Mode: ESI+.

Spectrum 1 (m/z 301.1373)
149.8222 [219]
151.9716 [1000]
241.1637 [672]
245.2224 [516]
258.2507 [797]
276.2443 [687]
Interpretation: Best ion formula, uncertain: C16H22NaO4+. A better scan would help confirm this. Observed at 379 s.

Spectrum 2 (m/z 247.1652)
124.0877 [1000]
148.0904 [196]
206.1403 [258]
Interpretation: Best ion formula, uncertain: C12H19N6+. Estimated probability 0.88. Observed at 384 s.
Fragment ions: 206.1403 C10H16N5+ (loss of C2H3N); 124.0877 C6H10N3+ (loss of C6H9N3)

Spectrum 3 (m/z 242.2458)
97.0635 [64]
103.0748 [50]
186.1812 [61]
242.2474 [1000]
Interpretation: Best ion formula, uncertain: C15H32NO+. A better scan would help confirm this. Observed at 397 s.

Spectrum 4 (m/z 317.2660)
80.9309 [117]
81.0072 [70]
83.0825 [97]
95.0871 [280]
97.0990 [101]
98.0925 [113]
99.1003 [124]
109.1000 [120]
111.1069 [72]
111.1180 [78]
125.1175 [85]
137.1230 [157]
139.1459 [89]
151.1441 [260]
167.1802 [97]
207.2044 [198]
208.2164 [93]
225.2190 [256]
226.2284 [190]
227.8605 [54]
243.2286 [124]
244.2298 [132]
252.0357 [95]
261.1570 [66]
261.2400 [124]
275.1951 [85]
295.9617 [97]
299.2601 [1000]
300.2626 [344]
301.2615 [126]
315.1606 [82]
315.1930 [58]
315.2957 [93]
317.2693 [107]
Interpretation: Tentatively the lipid MG 15:0 (C18H36O4, [M+H]+). A better scan would help confirm this. Estimated probability 0.69. Observed at 406 s.
Fragment ions: 317.2693 C18H37O4+ (precursor); 299.2601 C18H35O3+ (loss of H2O); 261.2400 C15H33O3+ (loss of C3H4O); 243.2286 C15H31O2+ (loss of C3H6O2); 225.2190 C15H29O+ (loss of C3H8O3); 167.1802 C12H23+ (loss of C6H14O4); 139.1459 C10H19+ (loss of C8H18O4); 111.1180 C8H15+; 109.1000 C8H13+; 97.0990 C7H13+

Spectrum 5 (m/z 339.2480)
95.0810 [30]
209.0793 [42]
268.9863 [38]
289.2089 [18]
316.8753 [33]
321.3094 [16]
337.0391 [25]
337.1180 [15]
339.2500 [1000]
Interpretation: Composition C18H36NaO4+; not identified further. This ion alone may not settle the call. Observed at 407 s.

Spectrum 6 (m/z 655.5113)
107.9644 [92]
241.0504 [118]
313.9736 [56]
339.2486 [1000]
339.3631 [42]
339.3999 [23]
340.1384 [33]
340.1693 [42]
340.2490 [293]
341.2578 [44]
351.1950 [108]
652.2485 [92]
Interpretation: Best ion formula, uncertain: C36H72NaO8+. Estimated probability 0.86. Observed at 407 s.
Fragment ions: 339.3631 C23H47O+

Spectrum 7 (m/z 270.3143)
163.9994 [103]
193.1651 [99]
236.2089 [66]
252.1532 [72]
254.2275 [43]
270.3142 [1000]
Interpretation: Best ion formula, uncertain: C18H40N+. Observed at 408 s.

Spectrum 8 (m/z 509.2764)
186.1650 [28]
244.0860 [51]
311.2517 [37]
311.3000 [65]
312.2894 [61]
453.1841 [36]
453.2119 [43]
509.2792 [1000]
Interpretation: Best ion formula, uncertain: C29H43NaO4P+. This ion alone may not settle the call. Observed at 412 s.

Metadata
Organism or sample type: Staphylococcus aureus
Acquired on: maXis
Study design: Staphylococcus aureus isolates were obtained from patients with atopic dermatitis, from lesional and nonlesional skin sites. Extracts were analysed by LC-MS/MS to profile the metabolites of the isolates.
Material: bacterial isolate extract
Clinical group: atopic dermatitis
Extract: ethyl acetate/methanol 50/50, SPE Oasis HLB
Data set: Staphylococcus aureus with Solid Phase Extraction
MassIVE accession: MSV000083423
